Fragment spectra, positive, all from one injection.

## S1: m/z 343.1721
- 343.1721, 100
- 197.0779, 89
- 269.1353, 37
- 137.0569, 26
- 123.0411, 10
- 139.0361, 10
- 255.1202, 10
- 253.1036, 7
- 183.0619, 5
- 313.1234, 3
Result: Best ion formula, uncertain: C15H28NaO7+. It comes off at 369 s.
Peak formulas, by exact mass: 343.1721 precursor | 269.1353 C12H22NaO5+ | 255.1202 C11H20NaO5+ | 253.1036 C11H18NaO5+ | 197.0779 C8H14NaO4+ | 183.0619 C7H12NaO4+ | 139.0361 C5H8NaO3+ | 137.0569 C6H10NaO2+

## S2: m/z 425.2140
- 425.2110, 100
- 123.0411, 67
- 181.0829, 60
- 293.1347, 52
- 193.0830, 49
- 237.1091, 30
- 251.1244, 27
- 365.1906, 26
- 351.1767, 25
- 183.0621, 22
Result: C20H34NaO8+; most likely C20H34O8 as [M+Na]+. No structure assigned. This scan alone may not settle the call. It comes off at 370 s.
Peak formulas, by exact mass: 425.2110 precursor | 351.1767 C17H28NaO6+ | 293.1347 C14H22NaO5+ | 251.1244 C12H20NaO4+ | 237.1091 C11H18NaO4+ | 193.0830 C9H14NaO3+ | 183.0621 C7H12NaO4+ | 181.0829 C8H14NaO3+

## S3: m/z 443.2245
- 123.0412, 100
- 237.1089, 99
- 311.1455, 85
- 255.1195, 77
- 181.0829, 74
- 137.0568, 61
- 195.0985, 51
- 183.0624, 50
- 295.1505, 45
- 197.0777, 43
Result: Candidate ion formulas, none certain: C20H36NaO9+ 0.09. It comes off at 370 s.

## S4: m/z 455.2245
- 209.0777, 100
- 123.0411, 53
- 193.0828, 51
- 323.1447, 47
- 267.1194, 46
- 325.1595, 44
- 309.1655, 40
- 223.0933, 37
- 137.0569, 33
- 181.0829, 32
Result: C21H36NaO9+; most likely C21H36O9 as [M+Na]+. No structure assigned. It comes off at 370 s.
Peak formulas, by exact mass: 323.1447 C15H24NaO6+ | 309.1655 C15H26NaO5+ | 267.1194 C12H20NaO5+ | 223.0933 C10H16NaO4+ | 209.0777 C9H14NaO4+ | 193.0828 C9H14NaO3+ | 181.0829 C8H14NaO3+ | 137.0569 C6H10NaO2+

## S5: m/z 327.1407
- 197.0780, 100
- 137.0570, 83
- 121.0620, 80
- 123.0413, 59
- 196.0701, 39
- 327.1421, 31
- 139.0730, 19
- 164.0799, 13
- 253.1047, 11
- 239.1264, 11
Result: C14H24NaO7+; most likely C14H24O7 as [M+Na]+. No structure assigned. It comes off at 381 s.
Peak formulas, by exact mass: 327.1421 precursor | 253.1047 C11H18NaO5+ | 239.1264 C13H19O4+ | 197.0780 C8H14NaO4+ | 139.0730 C6H12NaO2+ | 137.0570 C6H10NaO2+ | 121.0620 C6H10NaO+

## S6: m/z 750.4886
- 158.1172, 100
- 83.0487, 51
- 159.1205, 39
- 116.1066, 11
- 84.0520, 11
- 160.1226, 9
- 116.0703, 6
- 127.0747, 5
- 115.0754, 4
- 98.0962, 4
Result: Best ion formula, uncertain: C40H68N3O10+. It comes off at 388 s.
Peak formulas, by exact mass: 158.1172 C8H16NO2+ | 127.0747 C7H11O2+ | 116.1066 C6H14NO+ | 116.0703 C5H10NO2+ | 115.0754 C6H11O2+ | 83.0487 C5H7O+
Possible structures for C40H67N3O10 [M+H]+ (probability): 0.13 COC1(C)CC(OC2C(C)C(=O)N(C)C(Cc3ccccc3)C(=O)N(C)CC(C)CC(C)(O)C(OC3OC(C)CC(N(C)C)C3O)C2C)OC(C)C1O | 0.87 something else

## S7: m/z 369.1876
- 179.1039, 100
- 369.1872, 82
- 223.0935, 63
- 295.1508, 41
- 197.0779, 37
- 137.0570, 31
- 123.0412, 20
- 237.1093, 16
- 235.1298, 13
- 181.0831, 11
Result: C17H30NaO7+; most likely C17H30O7 as [M+Na]+. No structure assigned. It comes off at 395 s.
Peak formulas, by exact mass: 369.1872 precursor | 295.1508 C14H24NaO5+ | 237.1093 C11H18NaO4+ | 235.1298 C12H20NaO3+ | 223.0935 C10H16NaO4+ | 197.0779 C8H14NaO4+ | 181.0831 C8H14NaO3+ | 179.1039 C9H16NaO2+ | 137.0570 C6H10NaO2+

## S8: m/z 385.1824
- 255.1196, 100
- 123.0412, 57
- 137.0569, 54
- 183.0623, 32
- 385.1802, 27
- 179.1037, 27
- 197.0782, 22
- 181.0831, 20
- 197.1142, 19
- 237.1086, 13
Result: Best ion formula, uncertain: C17H30NaO8+. It comes off at 396 s.
Peak formulas, by exact mass: 385.1802 precursor | 255.1196 C11H20NaO5+ | 237.1086 C11H18NaO4+ | 197.1142 C9H18NaO3+ | 197.0782 C8H14NaO4+ | 183.0623 C7H12NaO4+ | 181.0831 C8H14NaO3+ | 179.1037 C9H16NaO2+ | 137.0569 C6H10NaO2+

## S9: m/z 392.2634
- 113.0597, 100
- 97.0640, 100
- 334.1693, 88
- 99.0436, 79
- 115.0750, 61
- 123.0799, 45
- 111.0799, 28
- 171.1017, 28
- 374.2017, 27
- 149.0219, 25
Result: Best ion formula, uncertain: C19H38NO7+. It comes off at 396 s.
Peak formulas, by exact mass: 171.1017 C9H15O3+ | 149.0219 C8H5O3+ | 123.0799 C8H11O+ | 115.0750 C6H11O2+ | 113.0597 C6H9O2+ | 111.0799 C7H11O+ | 99.0436 C5H7O2+ | 97.0640 C6H9O+

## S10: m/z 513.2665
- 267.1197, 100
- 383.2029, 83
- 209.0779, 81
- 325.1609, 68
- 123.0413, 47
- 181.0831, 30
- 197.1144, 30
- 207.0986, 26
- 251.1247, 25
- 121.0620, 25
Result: C24H42NaO10+; most likely C24H42O10 as [M+Na]+. No structure assigned. It comes off at 399 s.
Peak formulas, by exact mass: 383.2029 C18H32NaO7+ | 325.1609 C15H26NaO6+ | 267.1197 C12H20NaO5+ | 251.1247 C12H20NaO4+ | 209.0779 C9H14NaO4+ | 207.0986 C10H16NaO3+ | 197.1144 C9H18NaO3+ | 181.0831 C8H14NaO3+ | 121.0620 C6H10NaO+

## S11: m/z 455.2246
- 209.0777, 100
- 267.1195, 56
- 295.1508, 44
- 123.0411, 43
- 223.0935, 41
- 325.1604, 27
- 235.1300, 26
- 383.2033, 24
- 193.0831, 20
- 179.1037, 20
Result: C21H36NaO9+; most likely C21H36O9 as [M+Na]+. No structure assigned. It comes off at 399 s.
Peak formulas, by exact mass: 383.2033 C18H32NaO7+ | 325.1604 C15H26NaO6+ | 295.1508 C14H24NaO5+ | 267.1195 C12H20NaO5+ | 235.1300 C12H20NaO3+ | 223.0935 C10H16NaO4+ | 209.0777 C9H14NaO4+ | 193.0831 C9H14NaO3+ | 179.1037 C9H16NaO2+

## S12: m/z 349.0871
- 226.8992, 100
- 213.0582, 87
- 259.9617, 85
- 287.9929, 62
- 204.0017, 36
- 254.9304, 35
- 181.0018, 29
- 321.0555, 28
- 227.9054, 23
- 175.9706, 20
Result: Precursor loses C2H4 to 321.0555. It comes off at 400 s.

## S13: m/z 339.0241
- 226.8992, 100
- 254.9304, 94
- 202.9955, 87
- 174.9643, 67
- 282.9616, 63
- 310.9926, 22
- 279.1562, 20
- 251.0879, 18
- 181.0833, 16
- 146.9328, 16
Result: Best ion formula, uncertain: C8H21O6P2S2+. It comes off at 405 s.
Peak formulas, by exact mass: 310.9926 C6H17O6P2S2+ | 282.9616 C4H13O6P2S2+ | 254.9304 C2H9O6P2S2+ | 226.8992 H5O6P2S2+ | 202.9955 C4H12O3PS2+ | 174.9643 C2H8O3PS2+
Possible structures for C8H20O6P2S2 [M+H]+ (probability): 0.36 CCOP(=O)(OCC)SSP(=O)(OCC)OCC | 0.64 something else

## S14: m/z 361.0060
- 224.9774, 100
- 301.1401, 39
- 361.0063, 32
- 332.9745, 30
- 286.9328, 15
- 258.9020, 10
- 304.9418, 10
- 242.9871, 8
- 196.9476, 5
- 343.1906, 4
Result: Reads as inorganic or metal-containing ion. It comes off at 405 s.

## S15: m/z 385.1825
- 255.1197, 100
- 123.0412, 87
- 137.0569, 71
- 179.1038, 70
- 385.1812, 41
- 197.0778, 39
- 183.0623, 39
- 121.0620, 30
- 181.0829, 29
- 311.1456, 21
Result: Best ion formula, uncertain: C17H30NaO8+. It comes off at 406 s.
Peak formulas, by exact mass: 385.1812 precursor | 311.1456 C14H24NaO6+ | 255.1197 C11H20NaO5+ | 197.0778 C8H14NaO4+ | 183.0623 C7H12NaO4+ | 181.0829 C8H14NaO3+ | 179.1038 C9H16NaO2+ | 137.0569 C6H10NaO2+ | 121.0620 C6H10NaO+

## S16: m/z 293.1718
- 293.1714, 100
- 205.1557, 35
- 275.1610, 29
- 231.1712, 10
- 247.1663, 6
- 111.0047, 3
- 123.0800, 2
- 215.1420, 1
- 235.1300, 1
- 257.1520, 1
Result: C15H26NaO4+; most likely C15H26O4 as [M+Na]+. No structure assigned. It comes off at 406 s.
Peak formulas, by exact mass: 293.1714 precursor | 275.1610 C15H24NaO3+ | 247.1663 C14H24NaO2+ | 235.1300 C12H20NaO3+ | 231.1712 C14H24NaO+ | 215.1420 C15H19O+ | 205.1557 C12H22NaO+ | 123.0800 C8H11O+ | 111.0047 C3H4NaO3+

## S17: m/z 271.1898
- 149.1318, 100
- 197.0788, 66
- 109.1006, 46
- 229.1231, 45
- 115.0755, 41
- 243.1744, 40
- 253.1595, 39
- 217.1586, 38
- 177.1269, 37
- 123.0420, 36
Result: The ion is C15H27O4+. It comes off at 406 s.

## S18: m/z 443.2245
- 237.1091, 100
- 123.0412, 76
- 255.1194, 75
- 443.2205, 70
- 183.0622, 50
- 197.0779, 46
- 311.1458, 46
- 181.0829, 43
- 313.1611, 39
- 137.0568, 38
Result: Candidate ion formulas, none certain: C20H36NaO9+ 0.11. It comes off at 407 s.

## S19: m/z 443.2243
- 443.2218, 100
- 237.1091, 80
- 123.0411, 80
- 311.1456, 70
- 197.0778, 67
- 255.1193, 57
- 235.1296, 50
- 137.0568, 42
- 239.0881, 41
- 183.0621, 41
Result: Best ion formula, uncertain: C20H36NaO9+. Another ion of the same compound would help confirm this. It comes off at 408 s.
Peak formulas, by exact mass: 443.2218 precursor | 311.1456 C14H24NaO6+ | 255.1193 C11H20NaO5+ | 239.0881 C10H16NaO5+ | 237.1091 C11H18NaO4+ | 235.1296 C12H20NaO3+ | 197.0778 C8H14NaO4+ | 183.0621 C7H12NaO4+ | 137.0568 C6H10NaO2+

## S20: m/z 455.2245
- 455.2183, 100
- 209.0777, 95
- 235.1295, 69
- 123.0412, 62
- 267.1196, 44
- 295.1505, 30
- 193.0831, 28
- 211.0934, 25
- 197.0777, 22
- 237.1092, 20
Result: Candidate ion formulas, none certain: C21H36NaO9+ 0.17. It comes off at 409 s.

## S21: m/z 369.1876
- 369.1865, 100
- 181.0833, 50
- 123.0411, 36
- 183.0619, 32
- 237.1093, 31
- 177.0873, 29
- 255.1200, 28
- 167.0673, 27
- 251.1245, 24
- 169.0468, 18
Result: Best ion formula, uncertain: C17H30NaO7+. Another ion of the same compound would help confirm this. It comes off at 410 s.
Peak formulas, by exact mass: 369.1865 precursor | 255.1200 C11H20NaO5+ | 251.1245 C12H20NaO4+ | 237.1093 C11H18NaO4+ | 183.0619 C7H12NaO4+ | 181.0833 C8H14NaO3+ | 177.0873 C9H14NaO2+ | 169.0468 C6H10NaO4+ | 167.0673 C7H12NaO3+

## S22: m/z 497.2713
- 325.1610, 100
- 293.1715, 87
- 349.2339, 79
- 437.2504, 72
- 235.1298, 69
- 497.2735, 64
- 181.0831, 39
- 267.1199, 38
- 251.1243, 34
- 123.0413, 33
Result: Candidate ion formulas, none certain: C24H42NaO9+ 0.28. Precursor loses C2H4O2 to 437.2504. It comes off at 410 s.

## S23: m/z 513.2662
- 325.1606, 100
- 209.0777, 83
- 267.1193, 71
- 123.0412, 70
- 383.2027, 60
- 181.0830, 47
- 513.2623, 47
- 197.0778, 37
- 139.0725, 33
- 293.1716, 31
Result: C24H42NaO10+; most likely C24H42O10 as [M+Na]+. No structure assigned. It comes off at 412 s.
Peak formulas, by exact mass: 513.2623 precursor | 383.2027 C18H32NaO7+ | 325.1606 C15H26NaO6+ | 293.1716 C15H26NaO4+ | 267.1193 C12H20NaO5+ | 209.0777 C9H14NaO4+ | 197.0778 C8H14NaO4+ | 181.0830 C8H14NaO3+ | 139.0725 C6H12NaO2+

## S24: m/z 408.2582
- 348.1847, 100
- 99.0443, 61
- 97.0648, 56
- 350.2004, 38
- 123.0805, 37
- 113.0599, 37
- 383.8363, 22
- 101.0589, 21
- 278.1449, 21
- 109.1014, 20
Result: By mass alone: 123.0805 C8H11O+, 101.0589 C5H9O2+, 97.0648 C6H9O+. It comes off at 414 s.

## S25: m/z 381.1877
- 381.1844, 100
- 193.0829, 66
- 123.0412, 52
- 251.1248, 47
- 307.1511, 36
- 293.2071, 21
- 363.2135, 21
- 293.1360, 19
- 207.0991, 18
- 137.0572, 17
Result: Candidate ion formulas, none certain: C18H30NaO7+ 0.20. It comes off at 418 s.

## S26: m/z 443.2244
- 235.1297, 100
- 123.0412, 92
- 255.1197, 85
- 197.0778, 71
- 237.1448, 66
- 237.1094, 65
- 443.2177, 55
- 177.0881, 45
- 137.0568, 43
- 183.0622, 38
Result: Candidate ion formulas, none certain: C20H36NaO9+ 0.31. It comes off at 420 s.

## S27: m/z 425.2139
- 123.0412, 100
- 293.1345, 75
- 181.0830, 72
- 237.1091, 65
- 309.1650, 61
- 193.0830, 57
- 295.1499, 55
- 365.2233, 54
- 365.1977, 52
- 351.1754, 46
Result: Candidate ion formulas, none certain: C20H34NaO8+ 0.20. It comes off at 420 s.

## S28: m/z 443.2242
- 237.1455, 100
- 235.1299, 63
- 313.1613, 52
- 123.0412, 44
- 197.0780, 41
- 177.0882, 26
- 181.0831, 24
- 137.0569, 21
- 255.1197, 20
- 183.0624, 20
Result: C20H36NaO9+; most likely C20H36O9 as [M+Na]+. No structure assigned. It comes off at 421 s.
Peak formulas, by exact mass: 313.1613 C14H26NaO6+ | 255.1197 C11H20NaO5+ | 237.1455 C12H22NaO3+ | 235.1299 C12H20NaO3+ | 197.0780 C8H14NaO4+ | 183.0624 C7H12NaO4+ | 181.0831 C8H14NaO3+ | 177.0882 C9H14NaO2+ | 137.0569 C6H10NaO2+

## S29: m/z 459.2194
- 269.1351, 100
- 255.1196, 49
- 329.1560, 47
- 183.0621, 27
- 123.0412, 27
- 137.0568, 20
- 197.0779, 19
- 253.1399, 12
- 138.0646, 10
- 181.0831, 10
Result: Best ion formula, uncertain: C20H36NaO10+. It comes off at 427 s.
Peak formulas, by exact mass: 329.1560 C14H26NaO7+ | 269.1351 C12H22NaO5+ | 255.1196 C11H20NaO5+ | 253.1399 C12H22NaO4+ | 197.0779 C8H14NaO4+ | 183.0621 C7H12NaO4+ | 181.0831 C8H14NaO3+ | 137.0568 C6H10NaO2+

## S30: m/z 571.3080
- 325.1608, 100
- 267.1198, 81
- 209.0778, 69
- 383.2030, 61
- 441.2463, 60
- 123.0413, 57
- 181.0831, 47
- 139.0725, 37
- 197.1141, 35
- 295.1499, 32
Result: Candidate ion formulas, none certain: C27H48NaO11+ 0.23. It comes off at 427 s.

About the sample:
Acquired on: LTQ Orbitrap Elite
Run details: run type: standard; material: sea spray aerosol on filter
Project: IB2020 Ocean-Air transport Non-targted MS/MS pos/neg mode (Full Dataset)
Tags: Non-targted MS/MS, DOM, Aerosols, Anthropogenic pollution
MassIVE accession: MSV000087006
